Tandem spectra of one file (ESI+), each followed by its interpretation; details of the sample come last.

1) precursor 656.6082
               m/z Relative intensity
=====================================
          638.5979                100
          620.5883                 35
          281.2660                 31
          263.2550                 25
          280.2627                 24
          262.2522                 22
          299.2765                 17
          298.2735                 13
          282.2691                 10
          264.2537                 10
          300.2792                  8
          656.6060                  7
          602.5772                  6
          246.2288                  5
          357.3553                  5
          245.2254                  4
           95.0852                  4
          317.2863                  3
Best ion formula, uncertain: C40H80NO5+. The selected precursor is its M+2 isotope peak. tR 1410 s.

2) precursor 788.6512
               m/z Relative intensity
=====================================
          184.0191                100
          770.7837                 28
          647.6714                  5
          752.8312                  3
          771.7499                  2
Best ion formula, uncertain: C45H91NO7P+. A better scan would help confirm this. Much of the strong signal is not assigned to this ion. tR 1411 s.

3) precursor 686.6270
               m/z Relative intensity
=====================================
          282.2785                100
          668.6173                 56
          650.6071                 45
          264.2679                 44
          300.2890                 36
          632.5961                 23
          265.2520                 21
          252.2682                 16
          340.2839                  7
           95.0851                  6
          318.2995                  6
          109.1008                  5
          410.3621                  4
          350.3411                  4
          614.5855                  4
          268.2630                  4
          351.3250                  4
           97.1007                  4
Tentatively the lipid Cer 41:0;O5 (C41H83NO6, [M+H]+). tR 1412 s.
Annotated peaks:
- m/z 95.0851 C7H11+
- m/z 109.1008 C8H13+
- m/z 252.2682 C17H34N+
- m/z 264.2679 C18H34N+
- m/z 265.2520 C18H33O+
- m/z 282.2785 C18H36NO+
- m/z 300.2890 C18H38NO2+
- m/z 318.2995 C18H40NO3+
- m/z 340.2839 C20H38NO3+
- m/z 350.3411 C23H44NO+
- m/z 632.5961 C41H78NO3+ loss of 3 H2O
- m/z 650.6071 C41H80NO4+ loss of 2 H2O
- m/z 668.6173 C41H82NO5+ loss of H2O

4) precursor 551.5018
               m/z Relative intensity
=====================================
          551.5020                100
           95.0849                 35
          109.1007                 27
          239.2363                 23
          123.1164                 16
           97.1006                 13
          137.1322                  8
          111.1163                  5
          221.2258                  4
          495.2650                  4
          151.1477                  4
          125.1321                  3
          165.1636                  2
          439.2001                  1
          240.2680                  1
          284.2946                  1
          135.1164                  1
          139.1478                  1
The ion is C35H67O4+. tR 1413 s.
Annotated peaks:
- m/z 95.0849 C7H11+
- m/z 97.1006 C7H13+
- m/z 109.1007 C8H13+
- m/z 111.1163 C8H15+
- m/z 123.1164 C9H15+
- m/z 125.1321 C9H17+
- m/z 137.1322 C10H17+
- m/z 151.1477 C11H19+
- m/z 165.1636 C12H21+
- m/z 221.2258 C16H29+
- m/z 239.2363 C16H31O+
- m/z 551.5020 precursor

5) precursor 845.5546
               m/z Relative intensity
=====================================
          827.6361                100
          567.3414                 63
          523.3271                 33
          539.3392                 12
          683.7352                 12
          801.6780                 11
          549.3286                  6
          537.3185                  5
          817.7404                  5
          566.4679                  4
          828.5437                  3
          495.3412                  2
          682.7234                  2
Best ion formula, uncertain: C53H73N4O5+. A better scan would help confirm this. tR 1413 s.

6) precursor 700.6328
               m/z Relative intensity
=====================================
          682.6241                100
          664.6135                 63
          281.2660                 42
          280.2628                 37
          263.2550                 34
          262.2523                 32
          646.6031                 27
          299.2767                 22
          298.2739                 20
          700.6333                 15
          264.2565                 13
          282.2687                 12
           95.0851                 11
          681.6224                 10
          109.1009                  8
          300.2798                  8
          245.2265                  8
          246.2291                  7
Best ion formula, uncertain: C42H84NO6+. The selected precursor is its M+2 isotope peak. tR 1416 s.

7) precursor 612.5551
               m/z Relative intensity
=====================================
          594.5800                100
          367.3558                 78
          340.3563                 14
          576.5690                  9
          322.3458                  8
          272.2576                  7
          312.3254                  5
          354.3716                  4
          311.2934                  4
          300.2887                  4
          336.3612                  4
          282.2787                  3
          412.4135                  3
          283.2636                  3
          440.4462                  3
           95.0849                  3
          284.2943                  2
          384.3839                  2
Reads as inorganic or metal-containing ion. A better scan would help confirm this. tR 1417 s.

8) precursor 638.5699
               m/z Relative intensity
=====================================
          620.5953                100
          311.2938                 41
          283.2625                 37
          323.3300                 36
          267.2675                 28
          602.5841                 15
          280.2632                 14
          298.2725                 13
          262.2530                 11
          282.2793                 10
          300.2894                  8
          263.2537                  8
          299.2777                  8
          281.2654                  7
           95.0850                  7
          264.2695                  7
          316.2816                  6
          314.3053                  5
Best ion formula, uncertain: C39H76NO5+. tR 1417 s.
Annotated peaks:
- m/z 95.0850 C7H11+
- m/z 262.2530 C18H32N+
- m/z 267.2675 C18H35O+
- m/z 280.2632 C18H34NO+
- m/z 282.2793 C18H36NO+
- m/z 283.2625 C18H35O2+
- m/z 298.2725 C18H36NO2+
- m/z 300.2894 C18H38NO2+
- m/z 311.2938 C20H39O2+
- m/z 314.3053 C19H40NO2+
- m/z 323.3300 C22H43O+

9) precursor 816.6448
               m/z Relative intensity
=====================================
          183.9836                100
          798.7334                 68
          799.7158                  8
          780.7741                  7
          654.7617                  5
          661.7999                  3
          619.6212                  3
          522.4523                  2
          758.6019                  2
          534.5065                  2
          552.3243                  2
Best ion formula, uncertain: C46H91NO8P+. Much of the strong signal is not assigned to this ion. tR 1419 s.

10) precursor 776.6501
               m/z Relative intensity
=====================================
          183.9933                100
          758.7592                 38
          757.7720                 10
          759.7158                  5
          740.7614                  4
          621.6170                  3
Best ion formula, uncertain: C44H91NO7P+. A better scan would help confirm this. tR 1420 s.

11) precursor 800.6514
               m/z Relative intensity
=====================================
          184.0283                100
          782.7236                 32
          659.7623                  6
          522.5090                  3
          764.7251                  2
Best ion formula, uncertain: C46H91NO7P+. A better scan would help confirm this. tR 1420 s.
Annotated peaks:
- m/z 184.0283 C8H9O3P+•

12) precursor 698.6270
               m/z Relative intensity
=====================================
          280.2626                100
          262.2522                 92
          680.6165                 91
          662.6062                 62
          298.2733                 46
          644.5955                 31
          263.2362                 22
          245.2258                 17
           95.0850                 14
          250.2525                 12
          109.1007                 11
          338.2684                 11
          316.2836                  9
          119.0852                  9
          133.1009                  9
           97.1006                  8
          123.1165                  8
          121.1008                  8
Ion C42H84NO6+, likely [M+H]+ of C42H83NO6; structure open. tR 1421 s.
Annotated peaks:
- m/z 95.0850 C7H11+
- m/z 97.1006 C7H13+
- m/z 109.1007 C8H13+
- m/z 119.0852 C9H11+
- m/z 121.1008 C9H13+
- m/z 123.1165 C9H15+
- m/z 133.1009 C10H13+
- m/z 245.2258 C18H29+
- m/z 250.2525 C17H32N+
- m/z 262.2522 C18H32N+
- m/z 263.2362 C18H31O+
- m/z 280.2626 C18H34NO+
- m/z 298.2733 C18H36NO2+
- m/z 316.2836 C18H38NO3+
- m/z 338.2684 C20H36NO3+
- m/z 644.5955 C42H78NO3+ loss of 3 H2O
- m/z 662.6062 C42H80NO4+ loss of 2 H2O
- m/z 680.6165 C42H82NO5+ loss of H2O

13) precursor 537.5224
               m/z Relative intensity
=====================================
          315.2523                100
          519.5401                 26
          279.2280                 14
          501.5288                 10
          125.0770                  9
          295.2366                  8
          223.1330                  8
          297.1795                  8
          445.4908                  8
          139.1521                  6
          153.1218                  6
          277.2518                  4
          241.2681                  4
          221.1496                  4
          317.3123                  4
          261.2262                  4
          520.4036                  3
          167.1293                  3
Best ion formula, uncertain: C35H69O3+. A better scan would help confirm this. Much of the strong signal is not assigned to this ion. tR 1422 s.

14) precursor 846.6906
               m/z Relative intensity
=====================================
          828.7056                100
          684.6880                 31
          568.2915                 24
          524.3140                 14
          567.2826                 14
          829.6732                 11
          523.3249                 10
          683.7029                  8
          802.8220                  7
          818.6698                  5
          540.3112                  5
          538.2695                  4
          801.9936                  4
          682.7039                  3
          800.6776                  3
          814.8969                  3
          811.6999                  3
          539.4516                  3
Best ion formula, uncertain: C48H97NO8P+. A better scan would help confirm this. Much of the strong signal is not assigned to this ion. tR 1423 s.

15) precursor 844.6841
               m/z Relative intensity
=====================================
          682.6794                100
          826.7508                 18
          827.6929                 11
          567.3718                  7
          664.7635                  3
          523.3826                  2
Best ion formula, uncertain: C48H94NO10+. tR 1424 s.

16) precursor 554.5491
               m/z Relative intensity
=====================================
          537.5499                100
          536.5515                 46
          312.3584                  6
Best ion formula, uncertain: C35H72NO3+. tR 1424 s.

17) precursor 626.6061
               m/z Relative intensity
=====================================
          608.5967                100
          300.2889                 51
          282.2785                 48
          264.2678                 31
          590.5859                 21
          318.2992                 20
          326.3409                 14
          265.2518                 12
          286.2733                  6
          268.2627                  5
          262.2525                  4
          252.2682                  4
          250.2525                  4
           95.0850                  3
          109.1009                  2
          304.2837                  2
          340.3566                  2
Tentatively the lipid Cer 39:0;O3 (C39H79NO4, [M+H]+). tR 1426 s.
Annotated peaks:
- m/z 252.2682 C17H34N+
- m/z 262.2525 C18H32N+
- m/z 264.2678 C18H34N+
- m/z 265.2518 C18H33O+
- m/z 268.2627 C17H34NO+
- m/z 282.2785 C18H36NO+
- m/z 286.2733 C17H36NO2+
- m/z 300.2889 C18H38NO2+
- m/z 318.2992 C18H40NO3+
- m/z 326.3409 C21H44NO+
- m/z 590.5859 C39H76NO2+ loss of 2 H2O
- m/z 608.5967 C39H78NO3+ loss of H2O

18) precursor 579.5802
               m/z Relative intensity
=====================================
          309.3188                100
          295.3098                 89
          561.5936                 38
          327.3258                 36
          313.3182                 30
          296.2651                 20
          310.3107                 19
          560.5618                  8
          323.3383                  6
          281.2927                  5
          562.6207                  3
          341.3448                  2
The ion is C37H75N2O2+. A better scan would help confirm this. tR 1426 s.

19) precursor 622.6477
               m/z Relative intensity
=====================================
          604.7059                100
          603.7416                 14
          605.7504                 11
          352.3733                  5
Reads as inorganic or metal-containing ion. A better scan would help confirm this. tR 1428 s.

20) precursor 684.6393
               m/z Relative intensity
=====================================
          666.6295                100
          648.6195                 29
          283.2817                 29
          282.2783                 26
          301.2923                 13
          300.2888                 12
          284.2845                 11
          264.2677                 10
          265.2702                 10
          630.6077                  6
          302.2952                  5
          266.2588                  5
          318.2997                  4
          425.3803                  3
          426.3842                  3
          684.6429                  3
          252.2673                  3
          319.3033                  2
The ion is C42H84NO5+. The selected precursor is its M+2 isotope peak. tR 1429 s.

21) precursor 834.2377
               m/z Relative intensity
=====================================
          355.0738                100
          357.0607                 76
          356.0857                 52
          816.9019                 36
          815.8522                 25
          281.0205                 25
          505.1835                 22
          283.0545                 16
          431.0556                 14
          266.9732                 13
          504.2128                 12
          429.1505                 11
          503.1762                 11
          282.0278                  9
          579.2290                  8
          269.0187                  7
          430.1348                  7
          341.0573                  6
Reads as siloxane background ion. A better scan would help confirm this. tR 1430 s.

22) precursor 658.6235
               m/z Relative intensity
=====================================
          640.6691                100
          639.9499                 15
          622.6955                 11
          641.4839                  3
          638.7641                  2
The ion is C40H82NO5+. The selected precursor is its M+2 isotope peak. tR 1431 s.

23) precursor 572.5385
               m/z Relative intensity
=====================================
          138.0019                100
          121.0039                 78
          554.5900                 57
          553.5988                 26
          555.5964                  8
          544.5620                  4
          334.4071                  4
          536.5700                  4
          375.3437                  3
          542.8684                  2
The ion is C38H70NO2+. A better scan would help confirm this. tR 1434 s.

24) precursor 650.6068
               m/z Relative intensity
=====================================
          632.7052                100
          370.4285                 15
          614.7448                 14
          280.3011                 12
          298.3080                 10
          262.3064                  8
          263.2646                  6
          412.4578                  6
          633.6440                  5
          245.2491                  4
The ion is C41H80NO4+. A better scan would help confirm this. Much of the strong signal is not assigned to this ion. tR 1435 s.

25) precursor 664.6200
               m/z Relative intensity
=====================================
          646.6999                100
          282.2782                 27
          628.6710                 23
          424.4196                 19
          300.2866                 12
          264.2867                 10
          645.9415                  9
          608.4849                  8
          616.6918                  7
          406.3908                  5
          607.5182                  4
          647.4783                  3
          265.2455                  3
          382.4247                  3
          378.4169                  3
The ion is C42H82NO4+. A better scan would help confirm this. Much of the strong signal is not assigned to this ion. tR 1435 s.

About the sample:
Source given for the study: soil microbial community
Mass spectrometer: LTQ Orbitrap Velos Pro
Sample metadata: material: arid grassland soil; method: LC-MS/MS positive mode, reversed-phase lipidomics; time: 30 min after wet-up; treatment: rewetting with water to 19% gravimetric water
Project: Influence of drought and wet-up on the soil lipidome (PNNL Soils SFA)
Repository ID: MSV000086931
